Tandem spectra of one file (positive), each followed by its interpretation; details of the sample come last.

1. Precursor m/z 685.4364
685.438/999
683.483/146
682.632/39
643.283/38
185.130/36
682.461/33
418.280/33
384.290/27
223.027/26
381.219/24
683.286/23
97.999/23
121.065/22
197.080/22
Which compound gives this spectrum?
Ion formula C42H63NaO4P+; adduct and structure open. This ion alone may not settle the call. RT 11.8 min.

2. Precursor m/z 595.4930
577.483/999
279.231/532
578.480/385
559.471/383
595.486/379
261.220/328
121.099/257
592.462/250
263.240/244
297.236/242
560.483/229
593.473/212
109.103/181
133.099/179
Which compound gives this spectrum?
C36H67O6+; most likely C36H66O6 as [M+H]+. No structure assigned. Confidence 0.77. RT 11.3 min.
Peak formulas, by exact mass: 595.486 C36H67O6+ precursor; 577.483 C36H65O5+ loss of H2O; 559.471 C36H63O4+ loss of 2 H2O; 279.231 C18H31O2+; 261.220 C18H29O+; 121.099 C9H13+

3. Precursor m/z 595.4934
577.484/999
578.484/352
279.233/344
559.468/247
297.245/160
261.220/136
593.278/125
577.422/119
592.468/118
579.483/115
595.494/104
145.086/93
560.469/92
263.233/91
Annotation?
Ion formula probably C36H67O6+. This scan alone may not settle the call. Confidence 0.87. RT 11.3 min.
Peak formulas, by exact mass: 595.494 C36H67O6+ precursor; 577.484 C36H65O5+ loss of H2O; 559.468 C36H63O4+ loss of 2 H2O; 261.220 C18H29O+; 145.086 C7H13O3+

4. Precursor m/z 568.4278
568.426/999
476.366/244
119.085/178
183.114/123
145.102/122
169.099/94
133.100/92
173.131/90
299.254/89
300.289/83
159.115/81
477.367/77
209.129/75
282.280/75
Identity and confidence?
Low-mass fragments fit 119.085 C9H11+. Formula: undetermined. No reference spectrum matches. RT 11.5 min.

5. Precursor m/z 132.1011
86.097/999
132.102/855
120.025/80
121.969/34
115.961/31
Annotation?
[M+H]+ of C6H13NO2; a weak lead is Leucine, CC(C)CC(N)C(=O)O or something close to it. Confidence 0.51. RT 11.4 min.
Chance of each structure for C6H13NO2 [M+H]+: 0.51 Leucine, CC(C)CC(N)C(=O)O; 0.07 Isoleucine, CCC(C)C(N)C(=O)O; 0.42 something else
Peak formulas, by exact mass: 132.102 C6H14NO2+ precursor; 86.097 C5H12N+ loss of CH2O2

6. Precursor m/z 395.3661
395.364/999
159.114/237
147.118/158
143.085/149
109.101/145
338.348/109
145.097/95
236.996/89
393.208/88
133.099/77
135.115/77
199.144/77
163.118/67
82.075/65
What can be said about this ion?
Ion formula probably C29H47+. This scan alone may not settle the call. RT 11.6 min.

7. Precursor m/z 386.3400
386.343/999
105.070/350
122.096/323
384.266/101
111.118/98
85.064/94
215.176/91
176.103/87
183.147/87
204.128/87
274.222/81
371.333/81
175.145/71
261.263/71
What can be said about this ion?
Ion formula C26H44NO+; adduct and structure open. RT 11.4 min.

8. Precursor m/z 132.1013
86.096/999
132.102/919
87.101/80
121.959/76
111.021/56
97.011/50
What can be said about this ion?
[M+H]+ of C6H13NO2; a weak lead is Leucine, CC(C)CC(N)C(=O)O or something close to it. This scan alone may not settle the call. Confidence 0.65. RT 11.9 min.
Chance of each structure for C6H13NO2 [M+H]+: 0.65 Leucine, CC(C)CC(N)C(=O)O; 0.04 Isoleucine, CCC(C)C(N)C(=O)O; 0.31 something else
Peak formulas, by exact mass: 132.102 C6H14NO2+ precursor; 86.096 C5H12N+ loss of CH2O2

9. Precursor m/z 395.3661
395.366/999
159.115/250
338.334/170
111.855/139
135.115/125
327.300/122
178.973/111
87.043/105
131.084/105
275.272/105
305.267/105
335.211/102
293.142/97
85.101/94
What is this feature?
Ion formula probably C29H47+. This scan alone may not settle the call. RT 11.6 min.

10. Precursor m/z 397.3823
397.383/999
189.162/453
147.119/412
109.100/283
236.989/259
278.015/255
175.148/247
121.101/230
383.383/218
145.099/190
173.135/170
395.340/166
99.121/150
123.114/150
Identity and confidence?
Ion formula probably C29H49+. RT 11.4 min.

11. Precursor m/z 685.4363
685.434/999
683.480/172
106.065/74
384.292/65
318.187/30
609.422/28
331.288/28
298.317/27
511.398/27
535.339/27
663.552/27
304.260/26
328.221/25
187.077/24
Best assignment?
Ion formula C42H63NaO4P+; adduct and structure open. This ion alone may not settle the call. RT 11.8 min.

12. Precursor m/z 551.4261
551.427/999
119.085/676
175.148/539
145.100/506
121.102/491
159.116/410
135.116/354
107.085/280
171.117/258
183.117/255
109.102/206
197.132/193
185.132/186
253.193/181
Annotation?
Ion formula probably C40H55O+. Confidence 0.69. RT 11.5 min.
Peak formulas, by exact mass: 551.427 C40H55O+ precursor; 253.193 C19H25+; 197.132 C15H17+; 185.132 C14H17+; 183.117 C14H15+; 175.148 C13H19+; 171.117 C13H15+; 159.116 C12H15+; 145.100 C11H13+; 135.116 C10H15+; 121.102 C9H13+; 119.085 C9H11+; 107.085 C8H11+

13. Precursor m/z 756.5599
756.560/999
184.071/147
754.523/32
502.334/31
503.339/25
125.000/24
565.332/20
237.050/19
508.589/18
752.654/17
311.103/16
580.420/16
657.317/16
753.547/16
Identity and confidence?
A weak lead: SM 36:5;O3, C41H75N2O7P, [M+NH4]+. This scan alone may not settle the call. Confidence 0.61. RT 11.9 min.
Peak formulas, by exact mass: 756.560 C41H79N3O7P+ precursor; 502.334 C25H49N3O5P+; 125.000 C2H6O4P+

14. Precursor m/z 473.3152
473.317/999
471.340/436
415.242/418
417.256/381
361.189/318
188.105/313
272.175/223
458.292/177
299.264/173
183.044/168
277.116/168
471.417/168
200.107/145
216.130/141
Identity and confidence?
Ion formula probably C29H46O3P+. This scan alone may not settle the call. Much of the strong signal is not assigned to this ion. RT 11.8 min.

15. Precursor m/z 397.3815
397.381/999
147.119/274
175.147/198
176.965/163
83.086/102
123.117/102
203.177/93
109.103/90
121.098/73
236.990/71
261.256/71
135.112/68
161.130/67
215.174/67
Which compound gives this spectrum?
Ion formula probably C29H49+. RT 11.4 min.

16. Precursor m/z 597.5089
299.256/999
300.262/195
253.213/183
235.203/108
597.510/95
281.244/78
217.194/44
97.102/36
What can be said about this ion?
Ion formula probably C36H69O6+. Confidence 0.81. RT 11.7 min.
Peak formulas, by exact mass: 597.510 C36H69O6+ precursor; 299.256 C18H35O3+; 281.244 C18H33O2+; 253.213 C16H29O2+; 235.203 C16H27O+; 217.194 C16H25+

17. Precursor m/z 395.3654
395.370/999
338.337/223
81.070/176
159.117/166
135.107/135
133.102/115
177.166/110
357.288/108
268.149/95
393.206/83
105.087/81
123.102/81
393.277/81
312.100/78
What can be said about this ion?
Low-mass fragments fit 159.117 C12H15+, 81.070 C6H9+. Formula: undetermined. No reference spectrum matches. RT 11.6 min.

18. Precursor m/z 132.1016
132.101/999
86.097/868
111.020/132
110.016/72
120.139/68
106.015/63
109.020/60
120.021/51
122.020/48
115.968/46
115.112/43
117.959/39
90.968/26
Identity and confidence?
[M+H]+ of C6H13NO2; a weak lead is Leucine, CC(C)CC(N)C(=O)O or something close to it. This scan alone may not settle the call. Confidence 0.54. RT 11.9 min.
Chance of each structure for C6H13NO2 [M+H]+: 0.54 Leucine, CC(C)CC(N)C(=O)O; 0.07 Isoleucine, CCC(C)C(N)C(=O)O; 0.39 something else
Peak formulas, by exact mass: 132.101 C6H14NO2+ precursor; 86.097 C5H12N+ loss of CH2O2

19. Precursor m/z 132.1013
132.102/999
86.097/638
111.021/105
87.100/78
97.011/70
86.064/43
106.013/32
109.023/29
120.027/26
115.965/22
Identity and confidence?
[M+H]+ of C6H13NO2; a weak lead is Leucine, CC(C)CC(N)C(=O)O or something close to it. Class: Carboxylic acids and derivatives. This scan alone may not settle the call. Confidence 0.53. RT 11.3 min.
Chance of each structure for C6H13NO2 [M+H]+: 0.53 Leucine, CC(C)CC(N)C(=O)O; 0.09 Isoleucine, CCC(C)C(N)C(=O)O; 0.38 something else
Peak formulas, by exact mass: 132.102 C6H14NO2+ precursor; 86.097 C5H12N+ loss of CH2O2

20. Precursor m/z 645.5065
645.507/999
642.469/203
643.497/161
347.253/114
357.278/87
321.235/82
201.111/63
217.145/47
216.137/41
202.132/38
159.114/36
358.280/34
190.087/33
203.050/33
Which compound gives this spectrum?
Ion formula probably C38H70NaO6+. This scan alone may not settle the call. RT 12.0 min.

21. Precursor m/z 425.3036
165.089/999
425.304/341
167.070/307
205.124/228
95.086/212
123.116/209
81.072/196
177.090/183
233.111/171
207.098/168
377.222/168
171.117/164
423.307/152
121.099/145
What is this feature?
Ion formula probably C28H41O3+. This scan alone may not settle the call. Confidence 0.84. RT 11.3 min.
Chance of each structure for C28H40O3 [M+H]+: 0.11 CCCCCCCc1ccc(-c2ccc(C(=O)OC(C)(C)CCC(C)(C)O)cc2)cc1; 0.89 something else
Peak formulas, by exact mass: 425.304 C28H41O3+ precursor; 177.090 C11H13O2+; 171.117 C13H15+; 167.070 C9H11O3+; 165.089 C10H13O2+; 123.116 C9H15+; 121.099 C9H13+; 95.086 C7H11+

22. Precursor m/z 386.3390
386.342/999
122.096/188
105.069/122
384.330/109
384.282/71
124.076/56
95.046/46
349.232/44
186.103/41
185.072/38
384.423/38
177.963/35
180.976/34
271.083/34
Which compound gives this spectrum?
Ion formula probably C26H44NO+. RT 11.3 min.

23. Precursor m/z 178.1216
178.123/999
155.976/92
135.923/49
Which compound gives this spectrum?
Ion formula probably C11H16NO+. This scan alone may not settle the call. RT 11.9 min.

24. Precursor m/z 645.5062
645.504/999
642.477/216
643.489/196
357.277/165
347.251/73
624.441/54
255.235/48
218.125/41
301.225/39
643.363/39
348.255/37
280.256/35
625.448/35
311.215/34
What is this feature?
Ion formula probably C38H70NaO6+. This scan alone may not settle the call. RT 12.0 min.

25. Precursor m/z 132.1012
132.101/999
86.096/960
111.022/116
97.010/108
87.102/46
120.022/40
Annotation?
C6H14NO2+; most likely C6H13NO2 as [M+H]+. No structure assigned. This scan alone may not settle the call. Confidence 0.93. RT 11.4 min.
Chance of each structure for C6H13NO2 [M+H]+: 0.47 Leucine, CC(C)CC(N)C(=O)O; 0.06 Isoleucine, CCC(C)C(N)C(=O)O; 0.47 something else
Peak formulas, by exact mass: 132.101 C6H14NO2+ precursor; 86.096 C5H12N+ loss of CH2O2

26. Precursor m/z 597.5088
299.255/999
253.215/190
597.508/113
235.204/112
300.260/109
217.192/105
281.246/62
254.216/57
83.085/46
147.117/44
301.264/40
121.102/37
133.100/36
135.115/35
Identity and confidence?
Ion formula probably C36H69O6+. Confidence 0.81. RT 11.7 min.
Peak formulas, by exact mass: 597.508 C36H69O6+ precursor; 299.255 C18H35O3+; 281.246 C18H33O2+; 253.215 C16H29O2+; 235.204 C16H27O+; 217.192 C16H25+; 147.117 C11H15+; 83.085 C6H11+

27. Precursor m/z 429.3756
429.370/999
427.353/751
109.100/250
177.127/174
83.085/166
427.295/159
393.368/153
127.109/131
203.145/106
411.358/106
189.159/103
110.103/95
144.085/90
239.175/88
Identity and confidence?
Ion formula probably C29H49O2+. This scan alone may not settle the call. RT 11.7 min.

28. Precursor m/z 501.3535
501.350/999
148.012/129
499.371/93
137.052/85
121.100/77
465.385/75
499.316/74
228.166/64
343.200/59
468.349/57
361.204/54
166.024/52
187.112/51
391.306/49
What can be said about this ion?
Ion formula probably C29H50NaO5+. This ion alone may not settle the call. RT 11.8 min.

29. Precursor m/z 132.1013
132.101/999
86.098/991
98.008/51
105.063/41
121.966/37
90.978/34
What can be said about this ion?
Ion formula probably C6H14NO2+. This scan alone may not settle the call. RT 11.9 min.

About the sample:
Organism: Mus musculus
Mass spectrometer: maXis
Preparation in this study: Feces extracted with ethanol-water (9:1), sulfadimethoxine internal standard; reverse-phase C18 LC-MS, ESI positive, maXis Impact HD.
This injection: time: 2 months; treatment: normal chow diet; method: reverse phase C18, ESI positive, maXis Impact HD; antibiotics: none; strain: C57Bl/6; material: feces; extract: ethanol-water (9:1)
Title: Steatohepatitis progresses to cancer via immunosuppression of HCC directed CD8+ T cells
